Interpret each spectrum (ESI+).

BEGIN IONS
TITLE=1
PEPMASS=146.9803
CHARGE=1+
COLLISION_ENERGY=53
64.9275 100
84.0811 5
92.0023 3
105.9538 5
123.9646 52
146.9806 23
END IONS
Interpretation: Likely inorganic or metal-containing ion. (p = 0.80). Retention time: 11.8 min.

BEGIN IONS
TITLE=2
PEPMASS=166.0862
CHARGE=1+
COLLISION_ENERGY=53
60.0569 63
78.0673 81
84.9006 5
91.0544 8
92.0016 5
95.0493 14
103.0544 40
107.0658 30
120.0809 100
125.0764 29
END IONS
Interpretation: [M+H]+ of C9H11NO2; best candidate, uncertain: Phenylalanine, NC(Cc1ccccc1)C(=O)O. (p = 0.52). Retention time: 11.8 min.
Peak formulas, by exact mass: 91.0544: C7H7+ (loss of C2H5NO2); 95.0493: C6H7O+ (loss of C3H5NO); 103.0544: C8H7+ (loss of CH5NO2); 120.0809: C8H10N+ (loss of CH2O2)
Chance of each structure for C9H11NO2 [M+H]+: Phenylalanine, NC(Cc1ccccc1)C(=O)O (0.52); none of these (0.48)

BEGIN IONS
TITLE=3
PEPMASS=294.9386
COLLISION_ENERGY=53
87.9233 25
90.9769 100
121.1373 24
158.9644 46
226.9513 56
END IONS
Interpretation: Likely inorganic or metal-containing ion. (p = 0.65). Retention time: 11.8 min.

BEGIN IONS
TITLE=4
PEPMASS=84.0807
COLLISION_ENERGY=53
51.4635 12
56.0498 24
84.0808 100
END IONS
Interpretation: C5H10N+; most likely C5H9N as [M+H]+. No structure assigned. This scan alone may not settle the call. (p = 0.72) The spectrum may be mixed. Retention time: 11.8 min.
Peak formulas, by exact mass: 56.0498: C3H6N+ (loss of C2H4); 84.0808: C5H10N+ precursor
Chance of each structure for C5H9N [M+H]+: Pentanenitrile, CCCCC#N (0.23); 1,2,3,6-Tetrahydropyridine, C1=CCNCC1 (0.07); 2-Methylbutyronitrile, CCC(C)C#N (0.04); none of these (0.66)

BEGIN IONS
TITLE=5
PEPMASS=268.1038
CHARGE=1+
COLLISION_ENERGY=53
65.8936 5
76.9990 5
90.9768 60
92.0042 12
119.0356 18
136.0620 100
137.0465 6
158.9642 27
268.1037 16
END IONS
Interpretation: Tentatively Adenosine, Nc1ncnc2c1ncn2C1OC(CO)C(O)C1O or a related isomer (C10H13N5O4, [M+H]+). (p = 0.56). Retention time: 11.8 min.
Peak formulas, by exact mass: 119.0356: C5H3N4+ (loss of C5H11NO4); 136.0620: C5H6N5+ (loss of C5H8O4); 137.0465: C5H5N4O+ (loss of C5H9NO3); 268.1037: C10H14N5O4+ precursor
Chance of each structure for C10H13N5O4 [M+H]+: Adenosine, Nc1ncnc2c1ncn2C1OC(CO)C(O)C1O (0.37); none of these (0.63)

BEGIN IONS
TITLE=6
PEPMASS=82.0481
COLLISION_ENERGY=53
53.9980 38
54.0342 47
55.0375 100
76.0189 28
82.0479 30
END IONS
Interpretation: Ion formula C4H5N2+; adduct and structure open. The selected precursor is its M+1 isotope peak. Retention time: 11.8 min.

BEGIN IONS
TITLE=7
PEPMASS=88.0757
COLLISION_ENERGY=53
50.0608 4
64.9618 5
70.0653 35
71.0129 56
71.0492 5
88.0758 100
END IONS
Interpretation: C4H10NO+; most likely C4H9NO as [M+H]+. No structure assigned. Retention time: 11.8 min.

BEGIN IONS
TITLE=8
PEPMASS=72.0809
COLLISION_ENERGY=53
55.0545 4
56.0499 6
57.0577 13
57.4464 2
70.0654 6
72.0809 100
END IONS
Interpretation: Ion formula C4H10N+; adduct and structure open. (p = 1.00). Retention time: 11.8 min.
Peak formulas, by exact mass: 55.0545: C4H7+ (loss of NH3); 56.0499: C3H6N+ (loss of CH4); 72.0809: C4H10N+ precursor

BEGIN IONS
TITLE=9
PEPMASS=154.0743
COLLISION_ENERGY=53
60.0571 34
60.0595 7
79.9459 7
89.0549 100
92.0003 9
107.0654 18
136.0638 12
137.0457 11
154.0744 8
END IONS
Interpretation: Mass differences fit H2O to 136.0638. Retention time: 11.8 min.

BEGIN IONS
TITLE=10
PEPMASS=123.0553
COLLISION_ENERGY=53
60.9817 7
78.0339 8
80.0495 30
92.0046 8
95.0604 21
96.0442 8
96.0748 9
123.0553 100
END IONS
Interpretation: [M+H]+ of C6H6N2O, probably Nicotinamide, NC(=O)c1cccnc1. This scan alone may not settle the call. (p = 0.83) The spectrum may be mixed. Retention time: 11.8 min.
Peak formulas, by exact mass: 78.0339: C5H4N+ (loss of CH3NO); 80.0495: C5H6N+ (loss of HNCO); 95.0604: C5H7N2+ (loss of CO); 96.0442: C5H6NO+ (loss of HCN); 123.0553: C6H7N2O+ precursor
Chance of each structure for C6H6N2O [M+H]+: Nicotinamide, NC(=O)c1cccnc1 (0.83); Isonicotinamide, NC(=O)c1ccncc1 (0.03); none of these (0.14)

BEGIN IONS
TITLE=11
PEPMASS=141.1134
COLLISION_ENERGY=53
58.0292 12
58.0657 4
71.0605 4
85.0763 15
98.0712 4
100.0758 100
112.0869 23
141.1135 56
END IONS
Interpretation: Ion formula C6H13N4+; adduct and structure open. Retention time: 11.9 min.

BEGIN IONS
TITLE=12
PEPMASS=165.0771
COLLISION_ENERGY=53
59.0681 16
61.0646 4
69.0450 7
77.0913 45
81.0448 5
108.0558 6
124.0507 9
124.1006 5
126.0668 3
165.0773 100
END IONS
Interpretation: C7H9N4O+; most likely C7H8N4O as [M+H]+. No structure assigned. Retention time: 11.9 min.

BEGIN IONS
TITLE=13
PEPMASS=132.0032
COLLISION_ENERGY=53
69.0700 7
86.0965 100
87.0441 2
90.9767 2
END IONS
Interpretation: Not annotated. The spectrum may be mixed. Retention time: 11.9 min.

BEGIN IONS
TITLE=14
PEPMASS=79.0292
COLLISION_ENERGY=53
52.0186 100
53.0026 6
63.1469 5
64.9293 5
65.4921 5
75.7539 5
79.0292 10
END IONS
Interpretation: C4H3N2+; most likely C4H2N2 as [M+H]+. No structure assigned. (p = 0.74) The spectrum may be mixed. Retention time: 11.9 min.
Peak formulas, by exact mass: 52.0186: C3H2N+ (loss of HCN); 79.0292: C4H3N2+ precursor

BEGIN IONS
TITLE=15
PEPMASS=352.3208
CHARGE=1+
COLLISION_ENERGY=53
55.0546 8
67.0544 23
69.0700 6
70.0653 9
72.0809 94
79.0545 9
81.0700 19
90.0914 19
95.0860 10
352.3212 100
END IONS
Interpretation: Tentatively 2-(dimethylamino)ethyl (9Z,12Z)-octadeca-9,12-dienoate, CCCCCC=CCC=CCCCCCCCC(=O)OCCN(C)C or a related isomer (C22H41NO2, [M+H]+). Class: Fatty Acyls. (p = 0.55). Retention time: 11.9 min.
Peak formulas, by exact mass: 55.0546: C4H7+; 67.0544: C5H7+; 69.0700: C5H9+; 70.0653: C4H8N+; 72.0809: C4H10N+; 79.0545: C6H7+; 81.0700: C6H9+; 90.0914: C4H12NO+; 95.0860: C7H11+; 352.3212: C22H42NO2+ precursor
Chance of each structure for C22H41NO2 [M+H]+: 2-(dimethylamino)ethyl (9Z,12Z)-octadeca-9,12-dienoate, CCCCCC=CCC=CCCCCCCCC(=O)OCCN(C)C (0.55); N-(1-hydroxybutan-2-yl)octadeca-9,12-dienamide, CCCCCC=CCC=CCCCCCCCC(=O)NC(CC)CO (0.05); none of these (0.40)

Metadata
MS platform: Thermo Q Exactive Orbitrap
Run type: blank
Title: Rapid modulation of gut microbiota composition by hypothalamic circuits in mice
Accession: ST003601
